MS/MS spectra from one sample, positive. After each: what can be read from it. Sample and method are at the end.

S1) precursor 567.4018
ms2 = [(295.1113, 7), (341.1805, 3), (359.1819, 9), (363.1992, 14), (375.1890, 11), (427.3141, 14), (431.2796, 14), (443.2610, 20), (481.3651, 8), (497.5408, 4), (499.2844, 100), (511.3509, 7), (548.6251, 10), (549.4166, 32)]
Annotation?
Tentative composition C36H55O5+. This scan alone may not settle the call. Much of the strong signal is not assigned to this ion. tR 12.5 min.

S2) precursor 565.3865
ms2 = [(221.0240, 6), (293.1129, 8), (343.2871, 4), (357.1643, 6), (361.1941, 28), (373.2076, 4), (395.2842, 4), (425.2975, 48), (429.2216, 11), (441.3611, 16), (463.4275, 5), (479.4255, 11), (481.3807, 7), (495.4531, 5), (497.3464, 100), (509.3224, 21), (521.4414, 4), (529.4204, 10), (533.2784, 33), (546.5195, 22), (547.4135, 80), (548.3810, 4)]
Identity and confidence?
Tentative composition C36H53O5+. This scan alone may not settle the call. Much of the strong signal is not assigned to this ion. tR 12.4 min.

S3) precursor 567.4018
ms2 = [(135.1166, 4, "C10H15+"), (219.1012, 6, "C13H15O3+"), (223.0959, 9, "C12H15O4+"), (235.0959, 10, "C13H15O4+"), (239.0910, 20, "C12H15O5+"), (273.1478, 6, "C17H21O3+"), (285.1477, 18, "C18H21O3+"), (289.1427, 6, "C17H21O4+"), (291.1584, 16, "C17H23O4+"), (295.1532, 16, "C16H23O5+"), (303.1583, 8, "C18H23O4+"), (341.2101, 17, "C22H29O3+"), (345.2048, 9, "C21H29O4+"), (357.2050, 60, "C22H29O4+"), (359.2209, 18, "C22H31O4+"), (375.2154, 100, "C22H31O5+"), (411.2518, 4, "C26H35O4+"), (413.2660, 5, "C26H37O4+"), (425.2670, 6, "C27H37O4+"), (429.2622, 4), (431.2788, 4, "C26H39O5+"), (443.2785, 5, "C27H39O5+")]
Annotation?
Likely formula C36H54O5 ([M+H]+, ion C36H55O5+). Likely class: Prenol lipids. tR 12.5 min.
Chance of each structure for C36H54O5 [M+H]+: CCC(C)C(=O)C12C(=O)C3(CC=C(C)CCC=C(C)C)CC(CC(C(C)(C)O)C(CC=C(C)C)(C3=O)C1=O)C2(C)C (6%) | CCC(C)C(=O)C1C(=O)C2(CC=C(C)C)OC(=O)C(CC=C(C)CCC=C(C)C)(CC(CC=C(C)C)C1(C)C)C2=O (4%) | none of these (90%)

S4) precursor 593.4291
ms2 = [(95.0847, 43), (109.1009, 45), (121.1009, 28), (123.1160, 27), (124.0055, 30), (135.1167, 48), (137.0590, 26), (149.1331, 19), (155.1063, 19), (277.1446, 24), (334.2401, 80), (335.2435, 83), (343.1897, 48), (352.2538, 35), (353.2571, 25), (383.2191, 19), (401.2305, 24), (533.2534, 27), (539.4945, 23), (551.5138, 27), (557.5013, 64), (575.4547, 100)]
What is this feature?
Small ions: 155.1063 C9H15O2+, 135.1167 C10H15+, 123.1160 C9H15+, 121.1009 C9H13+, 109.1009 C8H13+, 95.0847 C7H11+. No confident formula. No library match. tR 12.4 min.

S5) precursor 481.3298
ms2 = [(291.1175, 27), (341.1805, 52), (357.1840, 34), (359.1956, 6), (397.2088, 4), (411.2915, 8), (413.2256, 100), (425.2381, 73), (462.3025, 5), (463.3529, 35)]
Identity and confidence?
Tentative composition C31H45O4+. This scan alone may not settle the call. Much of the strong signal is not assigned to this ion. tR 12.5 min.

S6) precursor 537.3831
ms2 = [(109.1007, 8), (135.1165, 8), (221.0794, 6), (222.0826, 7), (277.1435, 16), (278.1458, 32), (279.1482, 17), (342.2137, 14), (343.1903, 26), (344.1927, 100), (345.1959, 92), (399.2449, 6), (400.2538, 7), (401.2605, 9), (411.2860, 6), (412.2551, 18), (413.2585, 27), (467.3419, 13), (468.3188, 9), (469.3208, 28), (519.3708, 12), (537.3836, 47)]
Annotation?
Tentative composition C35H51O4+. What was isolated is the M+2 isotope of that ion. tR 12.2 min.

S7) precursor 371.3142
ms2 = [(101.0592, 36, "C5H9O2+"), (111.0436, 96, "C6H7O2+"), (129.0542, 100, "C6H9O3+"), (147.0647, 14, "C6H11O4+"), (247.0951, 5), (259.0946, 4), (315.1580, 13), (353.1715, 3), (353.2424, 4)]
Which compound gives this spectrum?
Likely Di(2-ethylhexyl) adipate, CCCCC(CC)COC(=O)CCCCC(=O)OCC(CC)CCCC (C22H42O4, [M+H]+). Likely class: Fatty Acyls. tR 12.3 min.
Chance of each structure for C22H42O4 [M+H]+: Di(2-ethylhexyl) adipate, CCCCC(CC)COC(=O)CCCCC(=O)OCC(CC)CCCC (74%) | Dioctyl adipate, CCCCCCCCOC(=O)CCCCC(=O)OCCCCCCCC (7%) | none of these (19%)

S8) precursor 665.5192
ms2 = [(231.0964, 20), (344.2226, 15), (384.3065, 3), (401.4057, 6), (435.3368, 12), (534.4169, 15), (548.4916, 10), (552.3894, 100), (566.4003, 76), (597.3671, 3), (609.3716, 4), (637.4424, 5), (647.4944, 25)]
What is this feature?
Tentative composition C37H69N4O6+. This scan alone may not settle the call. tR 12.4 min.

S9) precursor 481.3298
ms2 = [(135.1164, 3), (219.1011, 4), (235.0958, 16, "C13H15O4+"), (285.1477, 8, "C18H21O3+"), (289.1426, 4), (291.1582, 57, "C17H23O4+"), (341.2103, 30, "C22H29O3+"), (357.2050, 100, "C22H29O4+"), (407.2567, 5, "C27H35O3+ (C4H10O lost)"), (411.2513, 3), (413.2672, 25, "C26H37O4+ (C5H8 lost)"), (425.2674, 34, "C27H37O4+ (C4H8 lost)"), (463.3565, 4), (481.3297, 69, "C31H45O4+ (precursor)")]
Best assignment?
Tentative composition C31H45O4+. tR 12.5 min.

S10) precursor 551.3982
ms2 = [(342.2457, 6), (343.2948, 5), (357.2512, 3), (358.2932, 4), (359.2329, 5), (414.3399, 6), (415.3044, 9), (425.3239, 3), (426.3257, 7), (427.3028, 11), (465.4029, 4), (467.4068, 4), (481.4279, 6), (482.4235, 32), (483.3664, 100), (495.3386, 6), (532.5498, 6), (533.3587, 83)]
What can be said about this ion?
Tentative composition C36H53O4+. What was isolated is the M+2 isotope of that ion. tR 12.5 min.

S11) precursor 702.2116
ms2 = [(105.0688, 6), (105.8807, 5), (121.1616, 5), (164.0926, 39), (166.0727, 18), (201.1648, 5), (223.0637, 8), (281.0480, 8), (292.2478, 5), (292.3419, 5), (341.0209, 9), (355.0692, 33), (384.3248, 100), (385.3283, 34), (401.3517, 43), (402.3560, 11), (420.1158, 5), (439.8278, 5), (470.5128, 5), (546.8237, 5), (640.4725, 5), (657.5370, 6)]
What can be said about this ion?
Small ions: 164.0926 C7H10N5+, 105.0688 C8H9+. No confident formula. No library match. tR 12.2 min.

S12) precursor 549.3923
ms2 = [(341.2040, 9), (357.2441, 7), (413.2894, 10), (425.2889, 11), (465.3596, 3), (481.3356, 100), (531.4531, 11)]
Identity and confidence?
Tentative composition C36H53O4+. This scan alone may not settle the call. tR 12.4 min.

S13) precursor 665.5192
ms2 = [(132.1018, 3), (185.1643, 14, "C10H21N2O+"), (199.1799, 9, "C11H23N2O+"), (213.1590, 5, "C11H21N2O2+"), (227.1749, 6, "C12H23N2O2+"), (231.1696, 19, "C11H23N2O3+"), (322.2728, 5, "C20H36NO2+"), (340.2838, 5, "C20H38NO3+"), (384.3251, 20, "C26H42NO+"), (393.3456, 3), (407.3617, 76, "C25H47N2O2+"), (435.3565, 100, "C26H47N2O3+"), (453.3660, 6, "C26H49N2O4+")]
What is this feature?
Likely formula C37H68N4O6 ([M+H]+, ion C37H69N4O6+). tR 12.4 min.

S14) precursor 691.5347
ms2 = [(132.1014, 7, "C6H14NO2+"), (150.0768, 5), (199.1799, 28, "C11H23N2O+"), (200.1637, 5, "C11H22NO2+"), (227.1748, 14, "C12H23N2O2+"), (245.1852, 36, "C12H25N2O3+"), (334.2729, 7, "C21H36NO2+"), (352.2834, 6, "C21H38NO3+"), (419.3619, 100, "C26H47N2O2+"), (447.3565, 82, "C27H47N2O3+"), (464.3828, 3), (465.3674, 4, "C27H49N2O4+")]
Best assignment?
Tentative composition C39H71N4O6+. tR 12.4 min.

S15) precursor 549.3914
ms2 = [(135.1165, 6, "C10H15+"), (219.1012, 5, "C13H15O3+"), (235.0957, 13, "C13H15O4+"), (285.1476, 9, "C18H21O3+"), (289.1426, 5, "C17H21O4+"), (291.1582, 37, "C17H23O4+"), (341.2102, 26, "C22H29O3+"), (345.2050, 3), (355.1904, 3), (356.1942, 4), (357.2049, 100, "C22H29O4+"), (359.2201, 4), (407.2568, 4, "C27H35O3+"), (411.2518, 5, "C26H35O4+"), (413.2666, 10, "C26H37O4+"), (425.2671, 21, "C27H37O4+"), (463.3209, 3), (465.3350, 4), (481.3297, 19, "C31H45O4+ (C5H8 lost)"), (549.3932, 5, "C36H53O4+ (precursor)")]
Best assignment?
Tentative composition C36H53O4+. Likely class: Prenol lipids. tR 12.2 min.

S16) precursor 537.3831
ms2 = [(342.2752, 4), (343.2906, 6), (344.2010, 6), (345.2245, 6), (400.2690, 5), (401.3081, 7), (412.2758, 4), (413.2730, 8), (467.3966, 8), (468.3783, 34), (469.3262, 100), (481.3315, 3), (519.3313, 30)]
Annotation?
Tentative composition C35H51O4+. What was isolated is the M+2 isotope of that ion. tR 12.3 min.

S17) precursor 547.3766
ms2 = [(133.1009, 4), (235.0958, 8, "C13H15O4+"), (283.1324, 4), (283.2415, 6, "C21H31+"), (289.1426, 32, "C17H21O4+"), (291.1583, 35, "C17H23O4+"), (339.1945, 44, "C22H27O3+"), (343.1890, 6, "C21H27O4+"), (355.1897, 100, "C22H27O4+"), (357.2054, 10, "C22H29O4+"), (393.2411, 4), (395.2566, 3), (405.2408, 8, "C27H33O3+"), (407.2553, 4, "C27H35O3+"), (409.2357, 6, "C26H33O4+"), (411.2520, 47, "C26H35O4+"), (423.2522, 37, "C27H35O4+"), (461.3042, 7, "C31H41O3+ (C5H10O lost)"), (463.3200, 10, "C31H43O3+ (C5H8O lost)"), (479.3142, 92, "C31H43O4+ (C5H8 lost)"), (529.3666, 8, "C36H49O3+ (H2O lost)"), (547.3772, 21, "C36H51O4+ (precursor)")]
What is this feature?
Tentative composition C36H51O4+. Another ion of the same compound would help confirm this. tR 12.3 min.

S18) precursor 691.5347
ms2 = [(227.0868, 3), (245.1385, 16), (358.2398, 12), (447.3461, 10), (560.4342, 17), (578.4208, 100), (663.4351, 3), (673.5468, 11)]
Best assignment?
Likely inorganic or metal-containing ion. This scan alone may not settle the call. tR 12.4 min.

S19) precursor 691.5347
ms2 = [(132.1012, 5, "C6H14NO2+"), (199.1799, 24, "C11H23N2O+"), (200.1640, 4), (227.1747, 15, "C12H23N2O2+"), (245.1852, 34, "C12H25N2O3+"), (334.2728, 4, "C21H36NO2+"), (352.2840, 4), (419.3618, 100, "C26H47N2O2+"), (433.3769, 6, "C27H49N2O2+"), (447.3564, 66, "C27H47N2O3+"), (461.3721, 5, "C28H49N2O3+"), (464.3831, 4), (465.3682, 4, "C27H49N2O4+")]
What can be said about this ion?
Tentative composition C39H71N4O6+. tR 12.5 min.

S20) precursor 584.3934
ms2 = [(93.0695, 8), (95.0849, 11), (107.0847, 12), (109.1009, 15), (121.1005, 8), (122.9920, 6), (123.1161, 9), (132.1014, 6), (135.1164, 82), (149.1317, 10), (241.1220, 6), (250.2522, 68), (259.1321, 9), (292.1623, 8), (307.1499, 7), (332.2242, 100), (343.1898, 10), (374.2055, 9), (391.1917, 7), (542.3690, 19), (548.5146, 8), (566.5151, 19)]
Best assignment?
Small ions: 149.1317 C11H17+, 135.1164 C10H15+, 132.1014 C6H14NO2+, 123.1161 C9H15+, 121.1005 C9H13+, 109.1009 C8H13+, 107.0847 C8H11+, 95.0849 C7H11+, 93.0695 C7H9+. No confident formula. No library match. tR 12.3 min.

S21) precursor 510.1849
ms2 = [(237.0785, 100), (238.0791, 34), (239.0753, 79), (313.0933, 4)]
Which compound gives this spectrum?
Formula candidates: C26H28N3O8+ (score 0.36, explains 89%). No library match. tR 12.5 min.

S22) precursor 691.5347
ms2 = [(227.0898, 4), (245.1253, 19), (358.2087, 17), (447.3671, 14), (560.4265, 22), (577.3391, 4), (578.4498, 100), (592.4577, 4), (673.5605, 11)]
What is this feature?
Likely inorganic or metal-containing ion. This scan alone may not settle the call. tR 12.5 min.

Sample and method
Source given for the study: soil microbial community
Mass spectrometer: LTQ Orbitrap Velos Pro
Study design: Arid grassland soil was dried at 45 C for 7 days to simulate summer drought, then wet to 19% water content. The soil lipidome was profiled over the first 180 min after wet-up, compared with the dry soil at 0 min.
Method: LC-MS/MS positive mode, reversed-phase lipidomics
Material: arid grassland soil
Time: 90 min after wet-up
Treatment: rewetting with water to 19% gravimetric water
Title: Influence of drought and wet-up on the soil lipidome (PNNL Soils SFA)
